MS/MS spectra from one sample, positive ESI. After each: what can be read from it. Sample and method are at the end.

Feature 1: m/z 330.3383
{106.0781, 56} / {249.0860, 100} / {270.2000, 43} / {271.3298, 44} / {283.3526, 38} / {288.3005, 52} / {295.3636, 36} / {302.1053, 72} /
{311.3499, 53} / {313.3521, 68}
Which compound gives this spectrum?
Best ion formula, uncertain: C20H44NO2+. Some main peaks are unassigned, so the spectrum may be mixed. It comes off at 1396 s.

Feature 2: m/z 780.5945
{322.3447, 7} / {361.2420, 100} (C25H31NO+•) / {617.5873, 6} / {639.5315, 8} / {655.5391, 6} / {656.5770, 12} (C39H79NO4P+) / {735.5871, 9} / {736.5433, 89} (C43H77O7P+•) /
{737.5170, 73} / {762.5302, 63}
Identity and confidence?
Best ion formula, uncertain: C45H83NO7P+. A better scan would help confirm this. It comes off at 1397 s.

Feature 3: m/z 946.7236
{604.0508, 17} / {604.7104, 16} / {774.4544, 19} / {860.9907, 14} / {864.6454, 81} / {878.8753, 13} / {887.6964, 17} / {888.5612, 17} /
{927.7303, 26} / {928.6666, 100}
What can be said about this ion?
Best ion formula, uncertain: C52H100NO13+. A better scan would help confirm this. It comes off at 1397 s.

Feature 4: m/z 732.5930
{184.0745, 67} (C5H15NO4P+) / {336.3287, 13} (C22H42NO+) / {339.2913, 60} (C21H39O3+) / {340.2948, 100} / {341.2976, 59} / {367.3228, 30} (C23H43O3+) / {368.3263, 49} / {369.3291, 36} /
{393.2982, 14} / {591.5748, 93} (C39H75O3+)
What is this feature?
Best ion formula, uncertain: C41H83NO7P+. It comes off at 1398 s.

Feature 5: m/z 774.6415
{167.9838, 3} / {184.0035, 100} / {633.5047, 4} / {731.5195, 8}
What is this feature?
Best ion formula, uncertain: C44H89NO7P+. It comes off at 1398 s.

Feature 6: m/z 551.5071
{95.0862, 58} (C7H11+) / {97.1019, 20} (C7H13+) / {109.1020, 39} (C8H13+) / {111.1176, 7} (C8H15+) / {123.1177, 21} (C9H15+) / {137.1335, 11} (C10H17+) / {151.1493, 4} (C11H19+) / {221.2280, 6} (C16H29+) /
{239.2388, 34} (C16H31O+) / {551.5076, 100} (C35H67O4+ (precursor))
Annotation?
Ion formula C35H67O4+; adduct and structure open. It comes off at 1402 s.

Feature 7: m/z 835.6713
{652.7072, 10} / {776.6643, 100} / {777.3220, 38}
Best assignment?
Ion formula C47H93N2NaO6P+; adduct and structure open. A better scan would help confirm this. It comes off at 1404 s.

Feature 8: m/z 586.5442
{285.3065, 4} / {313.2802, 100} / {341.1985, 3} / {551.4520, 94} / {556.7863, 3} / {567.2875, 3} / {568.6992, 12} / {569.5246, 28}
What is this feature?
Best ion formula, uncertain: C35H72NO5+. Some main peaks are unassigned, so the spectrum may be mixed. It comes off at 1404 s.

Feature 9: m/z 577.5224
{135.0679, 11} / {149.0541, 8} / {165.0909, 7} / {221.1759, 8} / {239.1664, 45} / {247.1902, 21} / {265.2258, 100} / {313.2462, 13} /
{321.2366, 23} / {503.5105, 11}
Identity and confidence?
Ion formula C37H69O4+; adduct and structure open. A better scan would help confirm this. Some main peaks are unassigned, so the spectrum may be mixed. It comes off at 1406 s.

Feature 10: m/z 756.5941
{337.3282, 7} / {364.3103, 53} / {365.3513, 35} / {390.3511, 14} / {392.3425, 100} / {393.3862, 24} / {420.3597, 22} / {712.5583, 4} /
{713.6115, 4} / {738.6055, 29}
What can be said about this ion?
Best ion formula, uncertain: C43H83NO7P+. A better scan would help confirm this. It comes off at 1408 s.

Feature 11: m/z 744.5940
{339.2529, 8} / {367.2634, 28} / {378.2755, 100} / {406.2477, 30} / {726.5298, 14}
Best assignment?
Best ion formula, uncertain: C42H83NO7P+. A better scan would help confirm this. It comes off at 1409 s.

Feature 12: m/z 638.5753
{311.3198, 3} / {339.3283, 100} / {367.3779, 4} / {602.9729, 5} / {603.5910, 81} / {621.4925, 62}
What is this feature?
Ion formula C39H76NO5+; adduct and structure open. A better scan would help confirm this. Some main peaks are unassigned, so the spectrum may be mixed. It comes off at 1411 s.

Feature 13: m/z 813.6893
{184.0397, 100} (C11H6NO2+) / {753.5715, 13} / {754.6442, 4} / {795.6746, 22}
Identity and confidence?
A weak lead: SM 42:2;O2, C47H93N2O6P, [M+H]+. A better scan would help confirm this. It comes off at 1411 s.

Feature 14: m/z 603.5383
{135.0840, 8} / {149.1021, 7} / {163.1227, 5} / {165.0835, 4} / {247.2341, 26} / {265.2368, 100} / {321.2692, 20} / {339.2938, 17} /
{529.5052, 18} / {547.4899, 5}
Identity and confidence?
Best ion formula, uncertain: C39H71O4+. A better scan would help confirm this. Some main peaks are unassigned, so the spectrum may be mixed. It comes off at 1412 s.

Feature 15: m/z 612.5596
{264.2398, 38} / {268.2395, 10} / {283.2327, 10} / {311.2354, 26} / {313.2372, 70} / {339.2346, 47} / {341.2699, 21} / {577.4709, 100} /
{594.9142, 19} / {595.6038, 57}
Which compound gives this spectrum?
Best ion formula, uncertain: C37H74NO5+. Some main peaks are unassigned, so the spectrum may be mixed. It comes off at 1416 s.

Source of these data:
Organism: Homo sapiens
Acquired on: LTQ Orbitrap Velos
Sample metadata: strain: HEK293T; treatment: viral protein NSP9 plasmid; time: 48 h; material: cells
Dataset: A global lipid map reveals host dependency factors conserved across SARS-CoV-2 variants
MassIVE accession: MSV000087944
